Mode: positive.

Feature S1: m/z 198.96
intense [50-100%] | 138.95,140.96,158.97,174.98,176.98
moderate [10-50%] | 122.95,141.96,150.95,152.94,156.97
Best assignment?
Reads as inorganic or metal-containing ion. Confidence 0.80. Eluted at 6.0 min.

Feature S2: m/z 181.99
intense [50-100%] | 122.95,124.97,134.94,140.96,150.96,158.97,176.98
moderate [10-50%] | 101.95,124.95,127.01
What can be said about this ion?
Reads as inorganic or metal-containing ion. Confidence 0.65. Eluted at 6.1 min.

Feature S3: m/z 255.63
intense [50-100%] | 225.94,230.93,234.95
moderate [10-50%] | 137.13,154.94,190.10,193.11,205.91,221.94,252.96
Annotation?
Reads as inorganic or metal-containing ion. Confidence 0.65. Eluted at 6.1 min.

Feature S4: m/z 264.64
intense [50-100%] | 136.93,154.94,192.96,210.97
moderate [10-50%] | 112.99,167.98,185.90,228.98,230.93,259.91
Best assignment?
Reads as inorganic or metal-containing ion. Confidence 0.65. Eluted at 6.2 min.

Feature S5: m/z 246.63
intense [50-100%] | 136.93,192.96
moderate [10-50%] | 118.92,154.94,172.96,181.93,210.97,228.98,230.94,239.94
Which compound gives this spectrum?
Reads as inorganic or metal-containing ion. Confidence 0.65. Eluted at 6.2 min.

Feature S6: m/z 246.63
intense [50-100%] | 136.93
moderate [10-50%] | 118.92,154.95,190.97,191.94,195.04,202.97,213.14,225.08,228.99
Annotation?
Reads as inorganic or metal-containing ion. Confidence 0.65. Eluted at 6.2 min.

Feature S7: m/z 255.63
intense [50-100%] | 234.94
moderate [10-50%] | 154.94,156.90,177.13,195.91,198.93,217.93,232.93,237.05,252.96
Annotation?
Reads as inorganic or metal-containing ion. Confidence 0.65. Eluted at 6.2 min.

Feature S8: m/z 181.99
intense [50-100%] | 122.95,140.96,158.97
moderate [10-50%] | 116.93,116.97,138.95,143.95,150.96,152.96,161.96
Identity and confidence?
Reads as inorganic or metal-containing ion. Confidence 0.65. Eluted at 6.3 min.

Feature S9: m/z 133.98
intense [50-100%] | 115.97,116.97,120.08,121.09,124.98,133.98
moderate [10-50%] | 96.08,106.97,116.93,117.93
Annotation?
Reads as inorganic or metal-containing ion. Confidence 0.65. Eluted at 6.3 min.

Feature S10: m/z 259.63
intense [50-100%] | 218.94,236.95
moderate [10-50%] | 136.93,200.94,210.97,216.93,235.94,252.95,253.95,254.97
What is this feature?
Reads as inorganic or metal-containing ion. Confidence 0.65. Eluted at 6.4 min.

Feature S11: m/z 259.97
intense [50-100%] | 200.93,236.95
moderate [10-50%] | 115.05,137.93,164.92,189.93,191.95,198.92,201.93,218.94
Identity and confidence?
Reads as inorganic or metal-containing ion. Confidence 0.65. Eluted at 6.5 min.

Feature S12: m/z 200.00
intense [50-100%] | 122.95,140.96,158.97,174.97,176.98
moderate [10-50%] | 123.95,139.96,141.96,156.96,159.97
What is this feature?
Reads as inorganic or metal-containing ion. Confidence 0.80. Eluted at 6.5 min.

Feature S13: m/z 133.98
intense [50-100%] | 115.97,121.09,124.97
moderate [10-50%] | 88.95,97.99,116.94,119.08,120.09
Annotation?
Reads as inorganic or metal-containing ion. Confidence 0.80. Eluted at 6.6 min.

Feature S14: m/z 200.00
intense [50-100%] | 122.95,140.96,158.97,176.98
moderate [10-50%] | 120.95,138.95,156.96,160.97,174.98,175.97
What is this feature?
Reads as inorganic or metal-containing ion. Confidence 0.80. Eluted at 6.6 min.

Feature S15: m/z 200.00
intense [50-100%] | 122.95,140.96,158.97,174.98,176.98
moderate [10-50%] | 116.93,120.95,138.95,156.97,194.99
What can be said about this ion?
Reads as inorganic or metal-containing ion. Confidence 0.80. Eluted at 6.6 min.

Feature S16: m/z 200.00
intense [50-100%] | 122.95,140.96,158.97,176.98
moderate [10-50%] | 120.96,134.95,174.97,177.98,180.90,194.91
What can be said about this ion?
Reads as inorganic or metal-containing ion. Confidence 0.65. Eluted at 6.7 min.

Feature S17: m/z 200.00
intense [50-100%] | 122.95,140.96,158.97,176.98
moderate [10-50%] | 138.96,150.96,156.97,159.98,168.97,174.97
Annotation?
Reads as inorganic or metal-containing ion. Confidence 0.65. Eluted at 6.7 min.

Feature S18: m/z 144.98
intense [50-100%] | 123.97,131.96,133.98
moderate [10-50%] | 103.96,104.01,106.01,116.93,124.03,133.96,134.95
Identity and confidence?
Reads as inorganic or metal-containing ion. Confidence 0.65. Eluted at 7.4 min.

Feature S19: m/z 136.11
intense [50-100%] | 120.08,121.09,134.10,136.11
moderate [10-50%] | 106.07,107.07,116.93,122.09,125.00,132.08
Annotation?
Best ion formula, uncertain: C9H14N+. Confidence 0.79. Eluted at 7.8 min.

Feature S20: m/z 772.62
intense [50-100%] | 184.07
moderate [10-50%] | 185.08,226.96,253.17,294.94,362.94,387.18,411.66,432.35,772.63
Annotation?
Tentatively the lipid PC O-36:2 (C44H86NO7P, [M+H]+). Eluted at 8.6 min.

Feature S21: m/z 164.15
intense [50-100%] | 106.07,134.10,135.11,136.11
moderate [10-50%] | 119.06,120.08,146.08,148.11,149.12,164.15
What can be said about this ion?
The ion is C11H18N+. A better scan would help confirm this. Eluted at 8.8 min.

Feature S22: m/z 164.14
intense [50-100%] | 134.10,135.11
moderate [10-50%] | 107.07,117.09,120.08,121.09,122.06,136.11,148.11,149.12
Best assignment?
Best ion formula, uncertain: C11H18N+. A better scan would help confirm this. Eluted at 8.8 min.

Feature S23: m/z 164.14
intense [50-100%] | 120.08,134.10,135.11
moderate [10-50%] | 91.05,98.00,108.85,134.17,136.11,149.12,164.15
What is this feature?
Ion C11H18N+, likely [M+H]+ of C11H17N; structure open. Eluted at 8.9 min.

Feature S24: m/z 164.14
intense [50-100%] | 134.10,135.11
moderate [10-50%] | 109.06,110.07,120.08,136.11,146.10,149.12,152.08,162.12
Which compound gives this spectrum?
Best ion formula, uncertain: C11H18N+. A better scan would help confirm this. Eluted at 9.1 min.

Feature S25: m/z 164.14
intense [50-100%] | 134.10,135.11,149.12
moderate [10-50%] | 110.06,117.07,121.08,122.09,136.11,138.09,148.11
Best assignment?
Ion C11H18N+, likely [M+H]+ of C11H17N; structure open. A better scan would help confirm this. Confidence 0.72. Eluted at 9.1 min.

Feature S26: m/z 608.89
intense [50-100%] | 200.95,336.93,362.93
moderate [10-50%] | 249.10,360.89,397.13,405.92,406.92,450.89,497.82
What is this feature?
Reads as inorganic or metal-containing ion. Confidence 0.65. Eluted at 9.2 min.

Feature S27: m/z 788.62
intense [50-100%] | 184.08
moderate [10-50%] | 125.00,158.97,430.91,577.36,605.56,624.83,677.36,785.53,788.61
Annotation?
Best ion formula, uncertain: C44H87NO8P+. Eluted at 9.4 min.

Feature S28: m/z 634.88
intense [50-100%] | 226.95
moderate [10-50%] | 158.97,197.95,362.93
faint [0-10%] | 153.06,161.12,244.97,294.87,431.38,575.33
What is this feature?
Reads as inorganic or metal-containing ion. Confidence 0.65. Eluted at 9.5 min.

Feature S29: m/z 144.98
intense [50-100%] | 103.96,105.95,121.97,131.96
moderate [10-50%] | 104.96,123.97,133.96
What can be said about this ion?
Reads as inorganic or metal-containing ion. Confidence 0.80. Eluted at 9.6 min.

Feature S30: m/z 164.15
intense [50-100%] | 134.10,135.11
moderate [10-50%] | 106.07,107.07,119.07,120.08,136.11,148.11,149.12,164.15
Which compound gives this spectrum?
Ion C11H18N+, likely [M+H]+ of C11H17N; structure open. Eluted at 9.7 min.
